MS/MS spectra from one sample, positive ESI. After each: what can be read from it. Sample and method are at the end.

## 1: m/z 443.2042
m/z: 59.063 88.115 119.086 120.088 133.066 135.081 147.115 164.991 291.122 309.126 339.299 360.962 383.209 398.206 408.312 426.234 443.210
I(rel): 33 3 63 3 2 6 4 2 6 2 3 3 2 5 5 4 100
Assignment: Small ions: 135.081 C9H11O+, 119.086 C9H11+. RT 51 s.

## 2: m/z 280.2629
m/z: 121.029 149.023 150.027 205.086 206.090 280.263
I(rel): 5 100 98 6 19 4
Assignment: Ion formula probably C18H34NO+. This ion alone may not settle the call. Some main peaks are unassigned, so the spectrum may be mixed. RT 61 s.

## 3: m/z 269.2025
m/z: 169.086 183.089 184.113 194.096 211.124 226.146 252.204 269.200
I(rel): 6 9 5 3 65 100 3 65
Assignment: Candidate ion formulas, none certain: C18H25N2+ 0.31. RT 63 s.

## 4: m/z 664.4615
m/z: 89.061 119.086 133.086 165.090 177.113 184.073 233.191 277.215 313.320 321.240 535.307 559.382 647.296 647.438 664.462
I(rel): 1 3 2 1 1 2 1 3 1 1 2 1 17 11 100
label: - [C9H11+] [C6H13O3+] - [C8H17O4+] [C9H12O4+•] [C16H25O+] [C18H29O2+] - [C20H33O3+] [C26H47O11+] - - [C34H63O11+ (loss of NH3)] [C34H66NO11+ (precursor)]
Assignment: Ion formula probably C34H66NO11+. The call may need more than this one scan. Confidence 0.56. RT 65 s.
Possible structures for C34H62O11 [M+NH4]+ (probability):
Oxtoxynol-10, CC(C)(C)CC(C)(C)c1ccc(OCCOCCOCCOCCOCCOCCOCCOCCOCCOCCO)cc1 15%
CCCCCCCCc1ccc(OCCOCCOCCOCCOCCOCCOCCOCCOCCOCCO)cc1 5%
none of these 80%

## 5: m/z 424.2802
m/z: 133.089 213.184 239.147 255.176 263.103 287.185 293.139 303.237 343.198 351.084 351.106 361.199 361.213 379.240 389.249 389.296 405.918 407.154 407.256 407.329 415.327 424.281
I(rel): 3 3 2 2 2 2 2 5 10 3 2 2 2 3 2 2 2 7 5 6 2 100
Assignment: Ion formula probably C22H38N3O5+. RT 67 s.

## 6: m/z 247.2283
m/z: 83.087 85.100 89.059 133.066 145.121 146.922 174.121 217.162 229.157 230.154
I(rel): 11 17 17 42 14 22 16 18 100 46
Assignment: Ion formula probably C14H31O3+. This scan alone may not settle the call. RT 68 s.

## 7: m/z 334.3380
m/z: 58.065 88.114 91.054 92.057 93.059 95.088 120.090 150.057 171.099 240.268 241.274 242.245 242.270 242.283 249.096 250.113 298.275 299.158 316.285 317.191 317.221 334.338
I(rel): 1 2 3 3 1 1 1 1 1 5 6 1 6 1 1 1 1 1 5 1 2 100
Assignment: Small ions: 91.054 C7H7+, 58.065 C3H8N+. Commonly read as 91.054 (benzyl or tropylium), though other structures fit. RT 68 s.

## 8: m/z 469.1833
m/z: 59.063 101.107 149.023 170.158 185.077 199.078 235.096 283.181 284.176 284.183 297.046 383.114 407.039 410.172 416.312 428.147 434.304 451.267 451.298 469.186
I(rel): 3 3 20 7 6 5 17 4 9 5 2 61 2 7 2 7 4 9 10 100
label: - - [C8H5O3+] - - - [C13H15O4+] - [C19H24O2+•] - - [C21H19O7+ (loss of C5H10O)] - [C24H26O6+•] - [C23H24O8+•] - - - [C26H29O8+ (precursor)]
Assignment: Ion formula probably C26H29O8+. This ion alone may not settle the call. Confidence 0.66. RT 70 s.

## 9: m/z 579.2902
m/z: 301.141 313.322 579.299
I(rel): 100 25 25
label: [C16H22NaO4+] - [C32H44NaO8+ (precursor)]
Assignment: Ion formula C32H44NaO8+; adduct and structure open. This scan alone may not settle the call. Confidence 0.93. RT 70 s.

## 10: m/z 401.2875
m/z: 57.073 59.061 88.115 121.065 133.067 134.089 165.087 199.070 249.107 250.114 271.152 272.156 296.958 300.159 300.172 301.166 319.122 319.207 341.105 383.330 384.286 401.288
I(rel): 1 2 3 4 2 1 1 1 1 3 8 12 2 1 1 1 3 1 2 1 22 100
label: - - - [C8H9O+] - - - - - - [C12H24NaO5+] - - - - - - - - - - [C20H42NaO6+ (precursor)]
Assignment: Likely formula C20H42O6 ([M+Na]+, ion C20H42NaO6+). This ion alone may not settle the call. Confidence 0.79. RT 74 s.

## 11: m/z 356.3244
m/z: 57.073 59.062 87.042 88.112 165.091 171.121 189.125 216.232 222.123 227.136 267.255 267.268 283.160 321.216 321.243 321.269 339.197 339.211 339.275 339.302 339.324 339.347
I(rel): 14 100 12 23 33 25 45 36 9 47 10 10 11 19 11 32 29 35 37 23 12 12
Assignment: Small ions: 88.112 C5H14N+. RT 84 s.

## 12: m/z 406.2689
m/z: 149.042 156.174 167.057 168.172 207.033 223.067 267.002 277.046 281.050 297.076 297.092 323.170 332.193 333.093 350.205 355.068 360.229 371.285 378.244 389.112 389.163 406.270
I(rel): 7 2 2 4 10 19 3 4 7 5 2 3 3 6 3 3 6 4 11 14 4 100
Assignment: Losses from the precursor: C2H6O to 360.229, C4H8 to 350.205. Small ions: 156.174 C10H22N+. RT 84 s.

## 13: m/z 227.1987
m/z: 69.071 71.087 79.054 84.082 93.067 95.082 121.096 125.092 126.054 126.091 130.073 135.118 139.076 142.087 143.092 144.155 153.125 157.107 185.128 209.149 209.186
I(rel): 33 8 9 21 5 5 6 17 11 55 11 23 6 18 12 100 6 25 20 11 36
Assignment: Unassigned. RT 86 s.

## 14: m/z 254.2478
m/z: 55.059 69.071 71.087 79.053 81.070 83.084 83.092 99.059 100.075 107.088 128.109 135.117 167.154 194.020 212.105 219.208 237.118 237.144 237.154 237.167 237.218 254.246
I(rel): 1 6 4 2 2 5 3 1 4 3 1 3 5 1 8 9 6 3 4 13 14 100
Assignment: Ion formula probably C16H32NO+. RT 109 s.

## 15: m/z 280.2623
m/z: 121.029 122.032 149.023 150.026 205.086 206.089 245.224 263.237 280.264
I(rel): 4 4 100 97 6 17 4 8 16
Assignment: Ion formula probably C18H34NO+. This ion alone may not settle the call. Some main peaks are unassigned, so the spectrum may be mixed. RT 122 s.

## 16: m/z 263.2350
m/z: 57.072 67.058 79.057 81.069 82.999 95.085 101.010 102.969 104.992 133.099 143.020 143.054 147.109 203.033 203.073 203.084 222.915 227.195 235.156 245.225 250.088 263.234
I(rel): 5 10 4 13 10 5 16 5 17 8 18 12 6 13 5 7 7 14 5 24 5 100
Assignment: Losses from the precursor: H2O to 245.225. Small ions: 95.085 C7H11+. RT 130 s.

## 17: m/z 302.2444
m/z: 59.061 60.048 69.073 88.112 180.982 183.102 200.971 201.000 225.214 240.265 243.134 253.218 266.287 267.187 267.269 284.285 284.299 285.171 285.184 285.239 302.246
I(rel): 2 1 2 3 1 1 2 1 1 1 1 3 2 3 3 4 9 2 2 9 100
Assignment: Small ions: 88.112 C5H14N+, 59.061 C2H7N2+. RT 130 s.

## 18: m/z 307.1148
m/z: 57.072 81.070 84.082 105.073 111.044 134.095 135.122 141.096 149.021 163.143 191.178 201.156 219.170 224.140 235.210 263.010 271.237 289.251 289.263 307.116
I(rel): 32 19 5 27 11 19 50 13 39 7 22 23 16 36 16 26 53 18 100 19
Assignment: Small ions: 163.143 C7H19N2O2+, 81.070 C6H9+. RT 130 s.

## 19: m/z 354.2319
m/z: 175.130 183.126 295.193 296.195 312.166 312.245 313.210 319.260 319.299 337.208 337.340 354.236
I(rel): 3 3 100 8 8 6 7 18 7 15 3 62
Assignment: No annotation. RT 138 s.

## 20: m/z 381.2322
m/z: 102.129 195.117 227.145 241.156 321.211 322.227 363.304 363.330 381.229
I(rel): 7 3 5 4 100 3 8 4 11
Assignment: Losses from the precursor: C2H4O2 to 321.211. Small ions: 102.129 C6H16N+. RT 153 s.

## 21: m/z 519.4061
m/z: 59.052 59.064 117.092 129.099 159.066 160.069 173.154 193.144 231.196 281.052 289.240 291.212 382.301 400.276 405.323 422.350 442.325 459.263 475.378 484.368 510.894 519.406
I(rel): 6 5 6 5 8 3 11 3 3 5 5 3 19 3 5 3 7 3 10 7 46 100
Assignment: Losses from the precursor: H2O + NH3 to 484.368. Small ions: 117.092 C6H13O2+. RT 186 s.

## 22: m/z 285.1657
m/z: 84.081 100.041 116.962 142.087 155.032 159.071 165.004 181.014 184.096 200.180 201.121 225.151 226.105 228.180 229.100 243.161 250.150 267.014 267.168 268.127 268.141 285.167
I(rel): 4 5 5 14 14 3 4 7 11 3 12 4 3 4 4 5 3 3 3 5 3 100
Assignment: Losses from the precursor: NH3 to 268.141. Small ions: 142.087 C7H12NO2+, 84.081 C5H10N+. Commonly read as 84.081 (lysine or pipecolate immonium), though other structures fit. RT 190 s.

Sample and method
Organism: Homo sapiens
Sample metadata: time: 24 h; medium: delipidated serum DMEM; genotype: PPP1R3B overexpression; method: positive mode QTOF lipidomics; strain: HuH-7 Lok; material: cultured hepatoma cells; treatment: oleic acid 200 uM
Study: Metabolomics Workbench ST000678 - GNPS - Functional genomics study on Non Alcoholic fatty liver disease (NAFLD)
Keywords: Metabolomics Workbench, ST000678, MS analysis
